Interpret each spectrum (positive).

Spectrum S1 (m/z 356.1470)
LARGE: 104.1070 [C5H14NO+]	184.0733 [C5H15NO4P+]
MEDIUM: 86.0965 [C5H12N+]	356.1473 [precursor]
SMALL: 60.0812 [C3H10N+]	124.9997 [C2H6O4P+]	173.0807	185.0767
Call: A weak lead: LPC 5:1;O, C13H26NO8P, [M+H]+. (p = 0.90). tR 0.4 min.

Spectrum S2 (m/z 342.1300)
LARGE: 104.1069 [C5H14NO+]	184.0733 [C5H15NO4P+]
MEDIUM: 86.0964 [C5H12N+]	342.1313 [precursor]
SMALL: 56.0500	60.0813	69.9889	70.0651	78.8729	85.0286 [C4H5O2+]	108.0928	118.1371	124.9997 [C2H6O4P+]	159.0654	189.2013	201.0768	271.2829
Call: Ion C12H25NO8P+, likely [M+H]+ of C12H24NO8P; structure open. Class: Glycerophospholipids. (p = 0.84). tR 0.4 min.
Possible structures (probability): CC(=O)OCC(COP(=O)([O-])OCC[N+](C)(C)C)OC(C)=O as [M+H]+ (0.48); CC(=O)OC(C)C(=O)OCCOP(=O)(O)OCC[N+](C)(C)C as [M+H]+ (0.06); something else (0.46)

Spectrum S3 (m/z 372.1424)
LARGE: 184.0733 [C5H15NO4P+]
MEDIUM: 86.0965 [C5H12N+]	104.1069 [C5H14NO+]
SMALL: 70.0655	84.0808	115.0395	124.9998	136.0621	148.9282	185.0761	212.7842	372.1402 [precursor]
Call: Ion C13H27NO9P+, likely [M+H]+ of C13H26NO9P; structure open. Class: Glycerophospholipids. (p = 0.96). tR 0.4 min.

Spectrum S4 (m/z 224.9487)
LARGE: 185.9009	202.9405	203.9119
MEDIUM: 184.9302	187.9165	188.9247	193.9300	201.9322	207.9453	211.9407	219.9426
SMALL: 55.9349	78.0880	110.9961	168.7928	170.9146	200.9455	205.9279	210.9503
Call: Likely inorganic or metal-containing ion. (p = 0.80). tR 0.4 min.

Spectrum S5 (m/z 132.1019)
LARGE: 86.0965 [C5H12N+ (CH2O2 lost)]
MEDIUM: 72.9374	90.0550 [C3H8NO2+ (C3H6 lost)]
SMALL: 61.0110	87.0264	87.0998	90.9032	113.9636
Call: Tentatively Leucine, CC(C)CC(N)C(=O)O or a related isomer (C6H13NO2, [M+H]+). Class: Carboxylic acids and derivatives. (p = 0.55). tR 0.4 min.
Possible structures for C6H13NO2 [M+H]+ (probability): Leucine, CC(C)CC(N)C(=O)O (0.55); Isoleucine, CCC(C)C(N)C(=O)O (0.06); something else (0.39)

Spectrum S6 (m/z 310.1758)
LARGE: 70.0655 [C4H8N+]	213.1234 [C10H17N2O3+ (C5H7NO lost)]
MEDIUM: 84.0813 [C5H10N+]	98.0602 [C5H8NO+]	116.0708 [C5H10NO2+]	126.0550 [C6H8NO2+]	195.1134 [C10H15N2O2+]	310.1749 [precursor]
SMALL: 86.0963	128.0710 [C6H10NO2+]	136.0760	167.1181	214.1271	281.2585	287.0406
Call: Likely Pro-Pro-Pro, O=C(O)C1CCCN1C(=O)C1CCCN1C(=O)C1CCCN1 or a close isomer (C15H23N3O4, [M+H]+). Class: Polypeptides. (p = 0.78). tR 0.4 min.
Possible structures for C15H23N3O4 [M+H]+ (probability): Pro-Pro-Pro, O=C(O)C1CCCN1C(=O)C1CCCN1C(=O)C1CCCN1 (0.78); something else (0.22)

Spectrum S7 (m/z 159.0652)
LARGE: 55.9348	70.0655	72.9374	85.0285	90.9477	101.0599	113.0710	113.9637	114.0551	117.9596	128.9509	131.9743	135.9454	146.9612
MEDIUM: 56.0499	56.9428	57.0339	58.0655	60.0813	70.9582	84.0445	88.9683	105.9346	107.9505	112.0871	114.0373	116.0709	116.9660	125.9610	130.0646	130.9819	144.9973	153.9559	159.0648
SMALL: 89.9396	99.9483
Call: Likely inorganic or metal-containing ion. This scan alone may not settle the call. (p = 0.78). tR 0.4 min.

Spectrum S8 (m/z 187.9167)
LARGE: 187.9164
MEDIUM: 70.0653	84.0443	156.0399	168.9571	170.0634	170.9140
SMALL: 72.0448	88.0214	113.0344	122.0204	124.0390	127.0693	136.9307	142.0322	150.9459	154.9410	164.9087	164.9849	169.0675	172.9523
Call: Unknown. tR 0.4 min.

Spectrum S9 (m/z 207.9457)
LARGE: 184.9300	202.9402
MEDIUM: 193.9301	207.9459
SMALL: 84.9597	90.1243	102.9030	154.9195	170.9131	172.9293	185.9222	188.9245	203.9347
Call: Likely inorganic or metal-containing ion. (p = 0.80). tR 0.4 min.

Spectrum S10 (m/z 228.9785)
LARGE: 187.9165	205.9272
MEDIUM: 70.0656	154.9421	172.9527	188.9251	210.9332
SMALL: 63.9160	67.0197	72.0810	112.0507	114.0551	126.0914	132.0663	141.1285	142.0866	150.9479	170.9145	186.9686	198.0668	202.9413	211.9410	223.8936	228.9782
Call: Likely inorganic or metal-containing ion. (p = 0.80). tR 0.4 min.

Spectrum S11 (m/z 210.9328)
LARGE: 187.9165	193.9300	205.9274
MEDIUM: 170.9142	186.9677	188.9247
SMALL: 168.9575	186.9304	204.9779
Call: Likely inorganic or metal-containing ion. (p = 0.80). tR 0.4 min.

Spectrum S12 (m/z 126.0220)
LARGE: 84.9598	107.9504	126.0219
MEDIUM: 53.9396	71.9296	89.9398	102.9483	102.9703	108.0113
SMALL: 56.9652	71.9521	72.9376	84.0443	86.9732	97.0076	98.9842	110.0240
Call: The ion is C2H8NO3S+. Some main peaks are unassigned, so the spectrum may be mixed. tR 0.4 min.

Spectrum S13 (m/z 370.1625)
LARGE: 104.1069 [C5H14NO+]	184.0731 [C5H15NO4P+]
MEDIUM: 86.0968 [C5H12N+]	370.1657 [precursor]
SMALL: 114.8982	123.9952	125.0002 [C2H6O4P+]	240.0168
Call: A weak lead: LPC 6:1;O, C14H28NO8P, [M+H]+. (p = 0.86). tR 0.4 min.

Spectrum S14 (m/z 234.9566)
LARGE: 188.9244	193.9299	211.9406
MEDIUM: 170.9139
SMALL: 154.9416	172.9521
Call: Likely inorganic or metal-containing ion. (p = 0.80). tR 0.4 min.

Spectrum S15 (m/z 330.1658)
LARGE: 116.0705 [C5H10NO2+]
MEDIUM: 70.0654 [C4H8N+]	72.0811 [C4H10N+]
SMALL: 168.0650 [C8H10NO3+]	169.0963 [C8H13N2O2+]
Call: Likely Val-Asp-Pro, CC(C)C(N)C(=O)NC(CC(=O)O)C(=O)N1CCCC1C(=O)O or a close isomer (C14H23N3O6, [M+H]+). Class: Carboxylic acids and derivatives. (p = 0.75). tR 0.4 min.
Possible structures for C14H23N3O6 [M+H]+ (probability): Val-Asp-Pro, CC(C)C(N)C(=O)NC(CC(=O)O)C(=O)N1CCCC1C(=O)O (0.75); something else (0.25)

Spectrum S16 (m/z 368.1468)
LARGE: 104.1073 [C5H14NO+]	184.0731 [C5H15NO4P+]
MEDIUM: 86.0966 [C5H12N+]	368.1466 [precursor]
SMALL: 119.8687	206.7845	240.1076
Call: Best ion formula, uncertain: C14H27NO8P+. This ion alone may not settle the call. (p = 0.59). tR 0.4 min.

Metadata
Source: Mus musculus
Instrument: Q Exactive
Study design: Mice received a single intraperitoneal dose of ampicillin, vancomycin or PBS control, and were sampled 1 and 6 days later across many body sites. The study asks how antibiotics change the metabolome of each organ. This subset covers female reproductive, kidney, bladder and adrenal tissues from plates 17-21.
Sex: female
Extract: methanol-water (1:1)
Method: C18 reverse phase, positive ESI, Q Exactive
Study: ABX 3D Mouse Plates 17-21
Keywords: Antibiotics, mouse models
